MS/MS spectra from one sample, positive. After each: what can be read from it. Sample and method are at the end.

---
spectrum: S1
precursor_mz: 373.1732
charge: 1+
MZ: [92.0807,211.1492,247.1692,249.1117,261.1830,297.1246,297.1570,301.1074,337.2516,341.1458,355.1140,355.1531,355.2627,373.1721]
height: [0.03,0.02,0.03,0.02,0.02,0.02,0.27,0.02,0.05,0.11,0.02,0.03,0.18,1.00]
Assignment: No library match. Formula: undetermined. tR 12.4 min.

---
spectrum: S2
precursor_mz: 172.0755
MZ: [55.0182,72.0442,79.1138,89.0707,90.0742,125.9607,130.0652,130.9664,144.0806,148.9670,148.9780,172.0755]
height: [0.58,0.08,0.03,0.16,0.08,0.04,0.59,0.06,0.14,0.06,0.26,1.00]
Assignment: [M+H-H2O]+ of C11H11NO2; best candidate, uncertain: Indole-3-propionic acid, O=C(O)CCc1c[nH]c2ccccc12. Estimated probability 0.54. tR 12.4 min.
Structure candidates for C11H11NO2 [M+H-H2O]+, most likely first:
Indole-3-propionic acid, O=C(O)CCc1c[nH]c2ccccc12, p=0.54
something else, p=0.46
Fragment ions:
55.0182 C3H3O+ (loss of C8H7N)
72.0442 C3H6NO+ (loss of C8H4)
130.0652 C9H8N+ (loss of C2H2O)
144.0806 C10H10N+ (loss of CO)
172.0755 C11H10NO+ precursor

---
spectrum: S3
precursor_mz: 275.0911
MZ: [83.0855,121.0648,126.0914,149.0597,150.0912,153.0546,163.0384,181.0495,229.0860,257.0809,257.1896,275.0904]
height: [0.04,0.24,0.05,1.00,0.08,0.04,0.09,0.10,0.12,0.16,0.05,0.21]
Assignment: [M+H]+ of C15H14O5; a weak lead is 5'-Hydroxy-O-desmethylangolensin, CC(C(=O)c1cc(O)c(O)cc1O)c1ccc(O)cc1 or something close to it. Likely class: Stilbenes. Estimated probability 0.51. tR 12.5 min.
Structure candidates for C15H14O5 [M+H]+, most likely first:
6'-Hydroxy-O-desmethylangolensin, CC(C(=O)c1c(O)cc(O)cc1O)c1ccc(O)cc1, p=0.27
3'-Hydroxy-O-desmethylangolensin, CC(C(=O)c1ccc(O)c(O)c1O)c1ccc(O)cc1, p=0.17
5'-Hydroxy-O-desmethylangolensin, CC(C(=O)c1cc(O)c(O)cc1O)c1ccc(O)cc1, p=0.14
2,5-dihydroxy-4-[1-(4-hydroxyphenyl)ethyl]benzoic acid, CC(c1ccc(O)cc1)c1cc(O)c(C(=O)O)cc1O, p=0.04
something else, p=0.38
Fragment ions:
121.0648 C8H9O+ (loss of C7H6O4)
149.0597 C9H9O2+ (loss of C6H6O3)
153.0546 C8H9O3+ (loss of C7H6O2)
163.0384 C9H7O3+ (loss of C6H8O2)
181.0495 C9H9O4+ (loss of C6H6O)
229.0860 C14H13O3+ (loss of CH2O2)
257.0809 C15H13O4+ (loss of H2O)
275.0904 C15H15O5+ precursor

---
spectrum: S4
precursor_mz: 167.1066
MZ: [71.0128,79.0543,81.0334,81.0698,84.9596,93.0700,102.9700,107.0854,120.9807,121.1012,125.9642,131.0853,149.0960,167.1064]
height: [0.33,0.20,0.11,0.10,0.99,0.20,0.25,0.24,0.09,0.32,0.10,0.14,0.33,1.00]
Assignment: Composition C10H15O2+; not identified further. Estimated probability 1.00. tR 12.5 min.
Fragment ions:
71.0128 C3H3O2+ (loss of C7H12)
79.0543 C6H7+ (loss of C4H8O2)
81.0334 C5H5O+ (loss of C5H10O)
81.0698 C6H9+ (loss of C4H6O2)
93.0700 C7H9+ (loss of C3H6O2)
107.0854 C8H11+ (loss of C2H4O2)
121.1012 C9H13+ (loss of CH2O2)
131.0853 C10H11+ (loss of 2 H2O)
149.0960 C10H13O+ (loss of H2O)
167.1064 C10H15O2+ precursor

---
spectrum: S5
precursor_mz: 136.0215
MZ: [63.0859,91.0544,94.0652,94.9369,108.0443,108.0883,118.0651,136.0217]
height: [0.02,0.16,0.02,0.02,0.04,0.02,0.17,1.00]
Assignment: Ion formula probably C7H6NS+. A better scan would help confirm this. tR 12.5 min.

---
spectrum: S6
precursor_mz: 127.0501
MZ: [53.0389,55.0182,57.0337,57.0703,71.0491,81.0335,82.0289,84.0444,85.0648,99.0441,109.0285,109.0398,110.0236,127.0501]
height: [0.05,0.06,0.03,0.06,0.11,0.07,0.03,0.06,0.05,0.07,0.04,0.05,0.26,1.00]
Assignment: Likely Thymine, Cc1cnc(O)nc1O (C5H6N2O2, [M+H]+). Likely class: Diazines. Estimated probability 0.86. tR 12.5 min.
Structure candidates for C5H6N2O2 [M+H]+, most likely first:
Thymine, Cc1cnc(O)nc1O, p=0.86
something else, p=0.14
Fragment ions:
53.0389 C4H5+ (loss of CH2N2O2)
55.0182 C3H3O+ (loss of C2H4N2O)
57.0337 C3H5O+ (loss of C2H2N2O)
71.0491 C4H7O+ (loss of CN2O)
82.0289 C4H4NO+ (loss of CH3NO)
84.0444 C4H6NO+ (loss of HNCO)
109.0398 C5H5N2O+ (loss of H2O)
110.0236 C5H4NO2+ (loss of NH3)
127.0501 C5H7N2O2+ precursor

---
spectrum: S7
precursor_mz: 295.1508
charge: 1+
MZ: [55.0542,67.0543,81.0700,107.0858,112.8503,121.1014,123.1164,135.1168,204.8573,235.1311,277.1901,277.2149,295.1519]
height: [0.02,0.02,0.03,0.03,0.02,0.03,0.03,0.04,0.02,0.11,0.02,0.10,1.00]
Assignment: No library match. Formula: undetermined. By mass alone: 135.1168 C10H15+, 123.1164 C9H15+, 121.1014 C9H13+, 107.0858 C8H11+, 81.0700 C6H9+, 67.0543 C5H7+, 55.0542 C4H7+. tR 12.6 min.

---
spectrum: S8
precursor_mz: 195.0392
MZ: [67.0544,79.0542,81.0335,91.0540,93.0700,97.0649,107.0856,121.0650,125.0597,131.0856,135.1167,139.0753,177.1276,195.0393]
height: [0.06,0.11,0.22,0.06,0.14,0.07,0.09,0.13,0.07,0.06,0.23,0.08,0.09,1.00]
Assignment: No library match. Formula: undetermined. By mass alone: 81.0335 C5H5O+. tR 12.6 min.

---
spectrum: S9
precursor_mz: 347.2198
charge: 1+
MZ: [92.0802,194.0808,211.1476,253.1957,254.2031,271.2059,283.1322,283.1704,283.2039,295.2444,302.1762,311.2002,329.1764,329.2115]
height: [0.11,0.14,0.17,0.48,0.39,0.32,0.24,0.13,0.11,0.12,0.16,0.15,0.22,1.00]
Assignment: Ion formula probably C21H31O4+. A better scan would help confirm this. Estimated probability 0.72. tR 12.6 min.
Fragment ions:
211.1476 C16H19+ (loss of C5H12O4)
253.1957 C19H25+ (loss of C2H6O4)
254.2031 C19H26+•
271.2059 C19H27O+ (loss of C2H4O3)
311.2002 C21H27O2+ (loss of 2 H2O)
329.2115 C21H29O3+ (loss of H2O)

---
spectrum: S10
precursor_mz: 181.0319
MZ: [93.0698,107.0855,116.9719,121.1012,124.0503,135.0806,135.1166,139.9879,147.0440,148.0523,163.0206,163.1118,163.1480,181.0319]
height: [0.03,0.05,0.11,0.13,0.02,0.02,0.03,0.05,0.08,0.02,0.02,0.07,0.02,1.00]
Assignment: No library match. Formula: undetermined. Precursor loses H2O to 163.0206, H2S to 147.0440. By mass alone: 93.0698 C7H9+. tR 12.6 min.

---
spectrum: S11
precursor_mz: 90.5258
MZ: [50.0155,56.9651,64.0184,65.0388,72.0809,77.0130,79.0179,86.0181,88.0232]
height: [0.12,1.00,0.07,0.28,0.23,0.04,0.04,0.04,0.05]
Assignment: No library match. Formula: undetermined. tR 12.6 min.

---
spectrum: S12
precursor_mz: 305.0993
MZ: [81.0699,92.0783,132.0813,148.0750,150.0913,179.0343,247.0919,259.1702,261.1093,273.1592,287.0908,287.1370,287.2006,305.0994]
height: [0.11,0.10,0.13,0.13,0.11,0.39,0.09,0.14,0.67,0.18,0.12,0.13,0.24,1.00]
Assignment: Ion formula probably C14H18NaO6+. A better scan would help confirm this. tR 12.6 min.

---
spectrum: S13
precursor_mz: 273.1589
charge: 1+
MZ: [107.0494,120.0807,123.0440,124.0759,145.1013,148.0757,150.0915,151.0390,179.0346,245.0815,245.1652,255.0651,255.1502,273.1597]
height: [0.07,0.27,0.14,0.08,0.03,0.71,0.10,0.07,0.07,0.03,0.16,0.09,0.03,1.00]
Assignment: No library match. Tentative formulas, best first: C16H21N2O2+ (score 0.68, explains 67%). Top candidate: [M+H]+ of C16H20N2O2. Under C16H21N2O2+: assigned ions: 245.1652 C15H21N2O+, 150.0915 C9H12NO+, 148.0757 C9H10NO+, 145.1013 C11H13+, 124.0759 C7H10NO+, 123.0440 C7H7O2+, 120.0807 C8H10N+, 107.0494 C7H7O+. Precursor loses CO to 245.1652. tR 12.7 min.

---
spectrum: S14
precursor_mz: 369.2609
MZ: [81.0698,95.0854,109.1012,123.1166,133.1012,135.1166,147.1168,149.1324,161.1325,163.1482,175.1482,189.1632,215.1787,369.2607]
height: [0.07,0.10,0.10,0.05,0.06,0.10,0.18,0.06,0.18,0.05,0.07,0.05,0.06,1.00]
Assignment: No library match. Tentative formulas, best first: C25H37S+ (score 0.43, explains 100%). By mass alone: 163.1482 C12H19+, 161.1325 C12H17+, 149.1324 C11H17+, 147.1168 C11H15+, 135.1166 C10H15+, 133.1012 C10H13+, 123.1166 C9H15+, 109.1012 C8H13+, 95.0854 C7H11+, 81.0698 C6H9+. tR 12.7 min.

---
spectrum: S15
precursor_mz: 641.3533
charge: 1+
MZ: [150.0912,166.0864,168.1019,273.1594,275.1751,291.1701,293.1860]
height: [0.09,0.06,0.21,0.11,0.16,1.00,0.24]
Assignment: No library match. Tentative formulas, best first: C34H49N4O8+ (score 0.10, explains 94%). By mass alone: 166.0864 C9H12NO2+, 150.0912 C9H12NO+. tR 12.8 min.

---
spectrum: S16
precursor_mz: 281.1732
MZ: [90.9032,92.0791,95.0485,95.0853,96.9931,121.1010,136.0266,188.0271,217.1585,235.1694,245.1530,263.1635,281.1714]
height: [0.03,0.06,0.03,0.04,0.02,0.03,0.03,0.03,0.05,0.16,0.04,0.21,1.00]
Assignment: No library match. Formula: undetermined. Precursor loses H2O to 263.1635, 2 H2O to 245.1530, CH2O2 + H2O to 217.1585. By mass alone: 121.1010 C9H13+, 95.0853 C7H11+. tR 12.8 min.

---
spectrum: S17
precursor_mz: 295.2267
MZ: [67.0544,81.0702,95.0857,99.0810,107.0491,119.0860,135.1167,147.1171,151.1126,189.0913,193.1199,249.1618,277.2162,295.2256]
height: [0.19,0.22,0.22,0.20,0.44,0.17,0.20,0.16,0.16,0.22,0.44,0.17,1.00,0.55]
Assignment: Ion C18H31O3+, likely [M+H]+ of C18H30O3; structure open. Estimated probability 0.85. tR 12.8 min.
Fragment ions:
67.0544 C5H7+
81.0702 C6H9+
95.0857 C7H11+
99.0810 C6H11O+ (loss of C12H20O2)
107.0491 C7H7O+ (loss of C11H24O2)
119.0860 C9H11+ (loss of C9H20O3)
135.1167 C10H15+ (loss of C8H16O3)
147.1171 C11H15+ (loss of C7H16O3)
151.1126 C10H15O+ (loss of C8H16O2)
277.2162 C18H29O2+ (loss of H2O)
295.2256 C18H31O3+ precursor

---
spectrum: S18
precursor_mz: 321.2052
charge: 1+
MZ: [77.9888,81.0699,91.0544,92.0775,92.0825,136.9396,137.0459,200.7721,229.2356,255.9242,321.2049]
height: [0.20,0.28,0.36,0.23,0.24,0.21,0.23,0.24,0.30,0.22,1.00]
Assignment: Ion formula probably C19H29O4+. A better scan would help confirm this. tR 12.9 min.

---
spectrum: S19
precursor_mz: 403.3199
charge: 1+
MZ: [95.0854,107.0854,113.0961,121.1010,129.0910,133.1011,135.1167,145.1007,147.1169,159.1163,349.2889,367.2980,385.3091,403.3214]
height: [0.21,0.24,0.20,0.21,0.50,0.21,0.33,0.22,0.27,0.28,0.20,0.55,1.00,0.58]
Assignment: Ion C26H43O3+, likely [M+H-2H2O]+ of C26H46O5; structure open. Likely class: Steroids and steroid derivatives. Estimated probability 0.76. tR 12.9 min.
Fragment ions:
95.0854 C7H11+
107.0854 C8H11+
113.0961 C7H13O+
121.1010 C9H13+
129.0910 C7H13O2+
133.1011 C10H13+
135.1167 C10H15+
145.1007 C11H13+
147.1169 C11H15+
159.1163 C12H15+
349.2889 C26H37+ (loss of 3 H2O)
385.3091 C26H41O2+ (loss of H2O)
403.3214 C26H43O3+ precursor

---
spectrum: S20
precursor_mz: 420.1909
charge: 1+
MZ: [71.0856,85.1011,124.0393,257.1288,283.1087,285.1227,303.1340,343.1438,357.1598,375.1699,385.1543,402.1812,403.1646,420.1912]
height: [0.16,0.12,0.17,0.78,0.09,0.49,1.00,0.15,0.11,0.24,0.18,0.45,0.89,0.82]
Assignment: Ion C24H26N3O4+, likely [M+H]+ of C24H25N3O4; structure open. Estimated probability 0.84. tR 12.9 min.
Fragment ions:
71.0856 C5H11+
85.1011 C6H13+
124.0393 C6H6NO2+
257.1288 C15H17N2O2+ (loss of C9H9NO2)
285.1227 C16H17N2O3+ (loss of C8H9NO)
303.1340 C16H19N2O4+ (loss of C8H7N)
343.1438 C22H19N2O2+ (loss of C2H7NO2)
357.1598 C23H21N2O2+ (loss of CH5NO2)
375.1699 C23H23N2O3+ (loss of CH3NO)
385.1543 C24H21N2O3+ (loss of H2O + NH3)
402.1812 C24H24N3O3+ (loss of H2O)
403.1646 C24H23N2O4+ (loss of NH3)
420.1912 C24H26N3O4+ precursor

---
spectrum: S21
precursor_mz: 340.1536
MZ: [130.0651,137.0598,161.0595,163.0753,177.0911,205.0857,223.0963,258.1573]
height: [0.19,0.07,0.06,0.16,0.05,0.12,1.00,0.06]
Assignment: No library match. Tentative formulas, best first: C20H22NO4+ (score 0.89, explains 69%). Under C20H22NO4+: main product ions: 223.0963 C12H15O4+, 205.0857 C12H13O3+, 177.0911 C11H13O2+, 163.0753 C10H11O2+, 161.0595 C10H9O2+, 137.0598 C8H9O2+, 130.0651 C9H8N+. tR 13.0 min.

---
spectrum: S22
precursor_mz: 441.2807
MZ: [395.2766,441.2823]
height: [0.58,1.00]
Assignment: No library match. Tentative formulas, best first: C19H41N2O9+ (score 0.25, explains 62%). Precursor loses CH2O2 to 395.2766. tR 13.0 min.

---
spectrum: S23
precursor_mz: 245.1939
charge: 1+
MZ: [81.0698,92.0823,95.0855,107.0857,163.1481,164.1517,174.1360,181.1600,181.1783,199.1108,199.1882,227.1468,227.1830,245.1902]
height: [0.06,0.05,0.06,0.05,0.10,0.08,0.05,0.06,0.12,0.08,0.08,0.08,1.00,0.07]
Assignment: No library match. Formula: undetermined. Precursor loses H2O to 227.1830, CH2O2 + H2O to 181.1783. tR 13.1 min.

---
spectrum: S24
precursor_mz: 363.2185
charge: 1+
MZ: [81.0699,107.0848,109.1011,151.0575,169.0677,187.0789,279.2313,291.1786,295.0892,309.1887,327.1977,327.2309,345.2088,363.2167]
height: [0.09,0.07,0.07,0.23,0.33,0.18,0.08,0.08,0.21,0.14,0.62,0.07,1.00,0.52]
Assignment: Ion formula probably C21H31O5+. tR 13.1 min.

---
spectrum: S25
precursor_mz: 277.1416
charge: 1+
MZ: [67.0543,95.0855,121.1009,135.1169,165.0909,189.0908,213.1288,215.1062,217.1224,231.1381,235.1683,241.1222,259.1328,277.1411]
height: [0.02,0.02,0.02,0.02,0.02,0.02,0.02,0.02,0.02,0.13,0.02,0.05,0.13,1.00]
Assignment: Composition C14H22NaO4+; not identified further. This ion alone may not settle the call. tR 13.1 min.

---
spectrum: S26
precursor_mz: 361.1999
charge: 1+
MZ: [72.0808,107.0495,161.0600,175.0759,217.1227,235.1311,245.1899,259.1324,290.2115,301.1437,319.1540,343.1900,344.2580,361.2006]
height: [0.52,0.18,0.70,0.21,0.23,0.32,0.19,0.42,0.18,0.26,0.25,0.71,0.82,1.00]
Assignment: Ion formula probably C21H29O5+. Estimated probability 0.86. tR 13.1 min.
Structure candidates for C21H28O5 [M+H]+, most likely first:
Cortisone, CC12CCC(=O)C=C1CCC1C2C(=O)CC2(C)C1CCC2(O)C(=O)CO, p=0.07
Tricyclodehydroisohumulone, C=C(C)C1CC23C(O)=C(C(=O)CC(C)C)C(=O)C2(O)C(=O)CC3C1(C)C, p=0.04
something else, p=0.89
Fragment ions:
107.0495 C7H7O+
161.0600 C10H9O2+
175.0759 C11H11O2+ (loss of C10H18O3)
217.1227 C14H17O2+ (loss of C7H12O3)
245.1899 C17H25O+ (loss of C4H4O4)
259.1324 C16H19O3+ (loss of C5H10O2)
301.1437 C18H21O4+ (loss of C3H8O)
319.1540 C18H23O5+ (loss of C3H6)
343.1900 C21H27O4+ (loss of H2O)
361.2006 C21H29O5+ precursor

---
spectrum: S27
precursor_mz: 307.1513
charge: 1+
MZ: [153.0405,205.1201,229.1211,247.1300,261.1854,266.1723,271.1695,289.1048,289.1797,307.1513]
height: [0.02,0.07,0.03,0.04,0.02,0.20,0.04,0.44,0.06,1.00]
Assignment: Ion C15H24NaO5+, likely [M+Na]+ of C15H24O5; structure open. tR 13.1 min.

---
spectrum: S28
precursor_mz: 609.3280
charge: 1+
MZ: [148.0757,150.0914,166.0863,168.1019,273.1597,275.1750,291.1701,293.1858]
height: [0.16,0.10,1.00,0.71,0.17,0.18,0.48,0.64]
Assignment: Ion C33H45N4O7+, likely [M+H]+ of C33H44N4O7; structure open. Likely class: Tetrapyrroles and derivatives. Estimated probability 0.88. tR 13.1 min.
Structure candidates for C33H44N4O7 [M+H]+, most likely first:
CCC1=C(C)C(Cc2[nH]c(Cc3[nH]c(CC4NC(=O)C(C)=C4CCO)c(C)c3CCC(=O)O)c(CCC(=O)O)c2C)NC1=O, p=0.10
something else, p=0.90
Fragment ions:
148.0757 C9H10NO+
150.0914 C9H12NO+
166.0863 C9H12NO2+
168.1019 C9H14NO2+
273.1597 C16H21N2O2+
275.1750 C16H23N2O2+
291.1701 C16H23N2O3+
293.1858 C16H25N2O3+

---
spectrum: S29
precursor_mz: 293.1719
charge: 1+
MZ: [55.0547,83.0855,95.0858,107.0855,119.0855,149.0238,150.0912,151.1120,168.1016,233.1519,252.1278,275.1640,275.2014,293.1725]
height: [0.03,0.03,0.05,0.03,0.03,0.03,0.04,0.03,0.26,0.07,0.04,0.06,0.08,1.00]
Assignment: Ion formula probably C15H26NaO4+. This ion alone may not settle the call. tR 13.1 min.

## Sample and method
Organism or sample type: Homo sapiens
Treatment: omnivore diet
Material: stool
Extract: lyophilized
Method: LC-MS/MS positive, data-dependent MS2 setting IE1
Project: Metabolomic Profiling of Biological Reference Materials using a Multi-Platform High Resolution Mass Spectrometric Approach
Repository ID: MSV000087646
